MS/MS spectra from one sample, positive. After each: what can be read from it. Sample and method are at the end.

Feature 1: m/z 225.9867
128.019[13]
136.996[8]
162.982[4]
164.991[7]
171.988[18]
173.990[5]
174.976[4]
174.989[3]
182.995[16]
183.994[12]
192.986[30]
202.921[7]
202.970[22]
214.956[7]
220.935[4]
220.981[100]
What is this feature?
Reads as inorganic or metal-containing ion. It comes off at 0.6 min.

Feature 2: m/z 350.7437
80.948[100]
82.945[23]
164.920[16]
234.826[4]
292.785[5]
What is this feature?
Reads as inorganic or metal-containing ion. It comes off at 0.6 min.

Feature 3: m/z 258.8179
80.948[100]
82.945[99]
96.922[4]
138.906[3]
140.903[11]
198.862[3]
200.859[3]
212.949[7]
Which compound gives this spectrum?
Reads as inorganic or metal-containing ion. It comes off at 0.6 min.

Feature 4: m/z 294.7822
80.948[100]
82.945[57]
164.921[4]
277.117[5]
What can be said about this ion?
Reads as inorganic or metal-containing ion. It comes off at 0.6 min.

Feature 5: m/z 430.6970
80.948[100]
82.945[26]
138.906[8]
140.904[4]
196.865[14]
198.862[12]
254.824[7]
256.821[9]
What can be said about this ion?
Reads as inorganic or metal-containing ion. It comes off at 0.7 min.

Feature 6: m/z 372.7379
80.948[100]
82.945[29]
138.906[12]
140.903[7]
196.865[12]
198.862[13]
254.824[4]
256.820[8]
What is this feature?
Reads as inorganic or metal-containing ion. It comes off at 0.7 min.

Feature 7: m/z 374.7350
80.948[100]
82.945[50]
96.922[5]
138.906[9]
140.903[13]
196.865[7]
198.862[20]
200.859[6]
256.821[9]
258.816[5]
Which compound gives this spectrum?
Reads as inorganic or metal-containing ion. It comes off at 0.7 min.

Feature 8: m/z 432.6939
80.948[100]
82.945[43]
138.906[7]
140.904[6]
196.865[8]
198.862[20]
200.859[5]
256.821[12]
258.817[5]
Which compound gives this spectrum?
Reads as inorganic or metal-containing ion. It comes off at 0.7 min.

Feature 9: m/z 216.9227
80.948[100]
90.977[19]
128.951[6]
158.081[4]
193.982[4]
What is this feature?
Reads as inorganic or metal-containing ion. It comes off at 0.8 min.

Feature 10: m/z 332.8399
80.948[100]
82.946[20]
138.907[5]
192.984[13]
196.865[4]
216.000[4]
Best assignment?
Reads as inorganic or metal-containing ion. It comes off at 0.8 min.

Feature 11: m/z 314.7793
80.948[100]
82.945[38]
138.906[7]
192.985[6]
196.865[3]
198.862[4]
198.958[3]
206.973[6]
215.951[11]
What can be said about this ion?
Reads as inorganic or metal-containing ion. It comes off at 0.8 min.

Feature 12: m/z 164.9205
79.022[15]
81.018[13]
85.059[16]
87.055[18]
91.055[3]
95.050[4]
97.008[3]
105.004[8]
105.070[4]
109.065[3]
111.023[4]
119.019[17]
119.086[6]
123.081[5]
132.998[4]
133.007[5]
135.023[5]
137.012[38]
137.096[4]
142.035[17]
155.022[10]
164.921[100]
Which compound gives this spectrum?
Formula: undetermined. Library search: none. It comes off at 0.8 min.

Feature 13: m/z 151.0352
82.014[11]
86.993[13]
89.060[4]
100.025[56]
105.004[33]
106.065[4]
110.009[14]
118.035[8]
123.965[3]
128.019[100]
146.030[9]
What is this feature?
Probably not a sample metabolite as such: magnesium adduct ion, MgC5H7N2O2+. It comes off at 0.8 min.

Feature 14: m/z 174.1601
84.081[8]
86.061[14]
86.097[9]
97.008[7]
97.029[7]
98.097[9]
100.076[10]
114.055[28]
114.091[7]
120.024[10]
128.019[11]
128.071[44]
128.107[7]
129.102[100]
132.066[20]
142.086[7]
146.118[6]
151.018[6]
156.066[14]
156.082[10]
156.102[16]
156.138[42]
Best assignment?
Ion formula probably C8H20N3O+. This spectrum alone may not be enough to confirm it. It comes off at 0.9 min.

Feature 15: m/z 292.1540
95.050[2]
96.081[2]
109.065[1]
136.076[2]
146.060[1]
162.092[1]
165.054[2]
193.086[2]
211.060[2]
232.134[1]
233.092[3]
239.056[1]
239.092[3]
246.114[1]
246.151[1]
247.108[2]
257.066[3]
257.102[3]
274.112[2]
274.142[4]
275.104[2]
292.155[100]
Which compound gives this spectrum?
Likely formula C16H21NO4 ([M+H]+, ion C16H22NO4+). It comes off at 1.5 min.
Chance of each structure for C16H21NO4 [M+H]+: 4-cyano-4-(3,4-dimethoxyphenyl)-5-methylhexanoic acid, COc1ccc(C(C#N)(CCC(=O)O)C(C)C)cc1OC, p=0.20; other, p=0.80
Fragment ions: m/z 95.050 C6H7O+; m/z 96.081 C6H10N+; m/z 109.065 C7H9O+; m/z 136.076 C8H10NO+; m/z 146.060 C9H8NO+; m/z 162.092 C10H12NO+; m/z 165.054 C9H9O3+; m/z 193.086 C11H13O3+ (loss of C5H9NO); m/z 232.134 C14H18NO2+ (loss of C2H4O2); m/z 292.155 precursor

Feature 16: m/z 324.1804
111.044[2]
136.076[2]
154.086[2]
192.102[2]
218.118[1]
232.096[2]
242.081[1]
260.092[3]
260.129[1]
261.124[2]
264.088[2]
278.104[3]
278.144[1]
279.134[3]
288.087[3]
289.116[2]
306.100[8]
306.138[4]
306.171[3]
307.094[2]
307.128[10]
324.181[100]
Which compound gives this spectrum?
Mass differences fit H2O to 306.171. Fragments with one fitting formula: 154.086 C8H12NO2+, 136.076 C8H10NO+, 111.044 C6H7O2+. Possible markers: 136.076 (tyrosine immonium). Formula: undetermined. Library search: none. It comes off at 1.6 min.

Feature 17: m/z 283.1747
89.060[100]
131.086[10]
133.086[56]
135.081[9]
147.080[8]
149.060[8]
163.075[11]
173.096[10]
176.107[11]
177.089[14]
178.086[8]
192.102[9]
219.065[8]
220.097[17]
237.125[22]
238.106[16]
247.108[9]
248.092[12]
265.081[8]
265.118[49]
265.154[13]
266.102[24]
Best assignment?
Fragments with one fitting formula: 135.081 C9H11O+, 133.086 C6H13O3+, 89.060 C4H9O2+. Possible markers: 133.086 (polyethylene glycol unit), 89.060 (polyethylene glycol unit). Formula: undetermined. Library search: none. It comes off at 2.2 min.

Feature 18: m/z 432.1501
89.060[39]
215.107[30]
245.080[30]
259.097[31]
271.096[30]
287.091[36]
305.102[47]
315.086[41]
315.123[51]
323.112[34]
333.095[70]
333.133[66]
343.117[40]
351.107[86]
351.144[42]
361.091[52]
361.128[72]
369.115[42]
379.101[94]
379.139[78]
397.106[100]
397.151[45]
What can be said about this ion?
Likely formula C18H22O11 ([M+NH4]+, ion C18H26NO11+). It comes off at 3.0 min.

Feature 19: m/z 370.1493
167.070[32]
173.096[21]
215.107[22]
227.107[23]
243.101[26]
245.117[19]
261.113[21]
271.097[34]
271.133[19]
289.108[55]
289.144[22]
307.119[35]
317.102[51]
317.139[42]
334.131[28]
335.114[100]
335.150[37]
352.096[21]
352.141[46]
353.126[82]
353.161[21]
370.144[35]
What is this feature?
Ion formula C17H24NO8+; adduct and structure open. It comes off at 3.2 min.
Fragment ions: m/z 167.070 C9H11O3+; m/z 173.096 C12H13O+; m/z 215.107 C14H15O2+; m/z 227.107 C15H15O2+; m/z 245.117 C15H17O3+; m/z 261.113 C15H17O4+; m/z 271.097 C16H15O4+ (loss of CH9NO4); m/z 289.108 C16H17O5+ (loss of CH7NO3); m/z 317.102 C17H17O6+ (loss of 2 H2O + NH3); m/z 352.141 C17H22NO7+ (loss of H2O)

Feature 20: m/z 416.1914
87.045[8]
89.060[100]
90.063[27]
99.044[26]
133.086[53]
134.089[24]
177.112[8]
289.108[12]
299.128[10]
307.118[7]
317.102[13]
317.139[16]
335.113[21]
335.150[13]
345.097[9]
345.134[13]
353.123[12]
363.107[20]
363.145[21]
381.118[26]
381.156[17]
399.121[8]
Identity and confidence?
Likely formula C19H26O9 ([M+NH4]+, ion C19H30NO9+). A better scan would help confirm this. It comes off at 3.9 min.
Fragment ions: m/z 87.045 C4H7O2+; m/z 89.060 C4H9O2+; m/z 99.044 C5H7O2+; m/z 133.086 C6H13O3+; m/z 177.112 C8H17O4+; m/z 289.108 C16H17O5+; m/z 299.128 C18H19O4+; m/z 307.118 C16H19O6+; m/z 317.102 C17H17O6+ (loss of C2H13NO3); m/z 317.139 C18H21O5+ (loss of CH9NO4); m/z 335.113 C17H19O7+ (loss of C2H11NO2); m/z 335.150 C18H23O6+ (loss of CH7NO3); m/z 345.134 C19H21O6+ (loss of H9NO3); m/z 353.123 C17H21O8+ (loss of C2H9NO); m/z 363.145 C19H23O7+ (loss of 2 H2O + NH3); m/z 381.156 C19H25O8+ (loss of H2O + NH3)

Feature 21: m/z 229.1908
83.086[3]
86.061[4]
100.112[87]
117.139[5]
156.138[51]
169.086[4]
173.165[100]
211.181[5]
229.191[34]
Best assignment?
[M+H]+ of C12H24N2O2, probably N-[6-(propanoylamino)hexyl]propanamide, CCC(=O)NCCCCCCNC(=O)CC. Likely class: Carboxylic acids and derivatives. It comes off at 4.2 min.
Chance of each structure for C12H24N2O2 [M+H]+: N-[6-(propanoylamino)hexyl]propanamide, CCC(=O)NCCCCCCNC(=O)CC, p=0.74; other, p=0.26
Fragment ions: m/z 100.112 C6H14N+; m/z 117.139 C6H17N2+; m/z 156.138 C9H18NO+ from *CCCCCCNC(=O)CC; m/z 173.165 C9H21N2O+ from *NCCCCCCNC(=O)CC; m/z 211.181 C12H23N2O+ (loss of H2O); m/z 229.191 precursor

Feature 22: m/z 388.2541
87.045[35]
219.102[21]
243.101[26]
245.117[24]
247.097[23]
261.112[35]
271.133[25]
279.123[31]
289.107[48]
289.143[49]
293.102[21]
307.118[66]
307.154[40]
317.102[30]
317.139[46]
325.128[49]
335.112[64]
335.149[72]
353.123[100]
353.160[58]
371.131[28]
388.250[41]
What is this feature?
Ion formula C16H38NO9+; adduct and structure open. Some main peaks are unassigned, so the spectrum may be mixed. It comes off at 4.4 min.

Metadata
Source given for the study: environmental samples
Acquired on: Q Exactive
Study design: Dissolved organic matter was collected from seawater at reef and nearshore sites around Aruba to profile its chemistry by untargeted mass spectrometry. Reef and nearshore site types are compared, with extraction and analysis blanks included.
Run details: depth (m): 10; material: seawater dissolved organic matter; setting: reef; extract: solid phase extraction (PPL), methanol elution; method: C18 reverse phase, Q Exactive
Project: DOM samples from Aruba 2019
Accession: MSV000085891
